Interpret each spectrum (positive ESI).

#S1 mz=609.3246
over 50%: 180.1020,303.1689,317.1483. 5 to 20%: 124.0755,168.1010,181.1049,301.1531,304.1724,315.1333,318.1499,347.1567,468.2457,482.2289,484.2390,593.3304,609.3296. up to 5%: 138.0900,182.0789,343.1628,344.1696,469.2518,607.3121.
C33H45N4O7+; most likely C33H44N4O7 as [M+H]+. No structure assigned. Likely class: Tetrapyrroles and derivatives. Estimated probability 0.82. Retention time: 5.5 min.
Structure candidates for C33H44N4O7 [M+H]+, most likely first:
  CCC1=C(C)C(Cc2[nH]c(Cc3[nH]c(CC4NC(=O)C(C)=C4CCO)c(C)c3CCC(=O)O)c(CCC(=O)O)c2C)NC1=O (0.30)
  CC=C1C(=O)NC(Cc2[nH]c(Cc3[nH]c(=CC4NC(=O)C(C)C4CC)c(=CO)c3CCC(=O)O)c(CCC(=O)O)c2C)C1C (0.04)
  CCC1C(=O)NC(Cc2[nH]c(Cc3[nH]c(C=C4NC(=O)C(C)C4CC)c(C)c3CCC(=O)O)c(CCC(=O)O)c2C)C1=CO (0.04)
  other (0.62)
Peak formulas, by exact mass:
  124.0755 = C7H10NO+
  168.1010 = C9H14NO2+
  180.1020 = C10H14NO2+
  301.1531 = C17H21N2O3+
  303.1689 = C17H23N2O3+
  315.1333 = C17H19N2O4+
  317.1483 = C17H21N2O4+
  344.1696 = C16H26NO7+
  347.1567 = C13H23N4O7+
  482.2289 = C26H32N3O6+ loss of C7H13NO
  609.3296 = precursor

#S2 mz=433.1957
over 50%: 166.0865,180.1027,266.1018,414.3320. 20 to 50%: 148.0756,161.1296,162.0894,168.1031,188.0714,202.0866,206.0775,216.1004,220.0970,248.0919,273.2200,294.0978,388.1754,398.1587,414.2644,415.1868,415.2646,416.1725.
Best ion formula, uncertain: C22H29N2O7+. Estimated probability 0.65. Retention time: 5.5 min.
Peak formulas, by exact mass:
  148.0756 = C9H10NO+
  166.0865 = C9H12NO2+
  180.1027 = C10H14NO2+
  188.0714 = C11H10NO2+
  202.0866 = C12H12NO2+
  220.0970 = C12H14NO3+
  248.0919 = C13H14NO4+ loss of C9H15NO3
  266.1018 = C13H16NO5+ loss of C9H13NO2
  273.2200 = C19H29O+ loss of C3N2O6
  294.0978 = C14H16NO6+ loss of C8H13NO
  388.1754 = C21H26NO6+ loss of CH3NO
  398.1587 = C22H24NO6+ loss of H2O + NH3
  415.1868 = C22H27N2O6+ loss of H2O
  416.1725 = C22H26NO7+ loss of NH3

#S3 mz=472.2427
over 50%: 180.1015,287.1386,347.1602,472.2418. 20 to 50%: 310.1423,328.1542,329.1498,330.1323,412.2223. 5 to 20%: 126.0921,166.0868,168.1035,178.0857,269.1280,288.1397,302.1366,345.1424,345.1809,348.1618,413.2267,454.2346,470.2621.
C25H34N3O6+; most likely C25H33N3O6 as [M+H]+. No structure assigned. Likely class: Tetrapyrroles and derivatives. A better scan would help confirm this. Estimated probability 0.85. Retention time: 5.6 min.
Peak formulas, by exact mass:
  126.0921 = C7H12NO+
  166.0868 = C9H12NO2+
  178.0857 = C10H12NO2+
  180.1015 = C10H14NO2+
  269.1280 = C16H17N2O2+
  287.1386 = C16H19N2O3+ loss of C9H15NO3
  310.1423 = C19H20NO3+ loss of C6H14N2O3
  328.1542 = C19H22NO4+ loss of C6H12N2O2
  329.1498 = C18H21N2O4+ loss of C7H13NO2
  330.1323 = C18H20NO5+ loss of C7H14N2O
  345.1424 = C18H21N2O5+ loss of C7H13NO
  345.1809 = C19H25N2O4+ loss of C6H9NO2
  347.1602 = C18H23N2O5+ loss of C7H11NO
  412.2223 = C23H30N3O4+ loss of C2H4O2
  454.2346 = C25H32N3O5+ loss of H2O
  472.2418 = precursor

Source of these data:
Source: Homo sapiens
Mass spectrometer: maXis
Method: aqueous extract, maXis
Material: gastrointestinal mucosal biopsy or stool
Title: Human dataset
Tags: Human, Gastrointestinal tract
MassIVE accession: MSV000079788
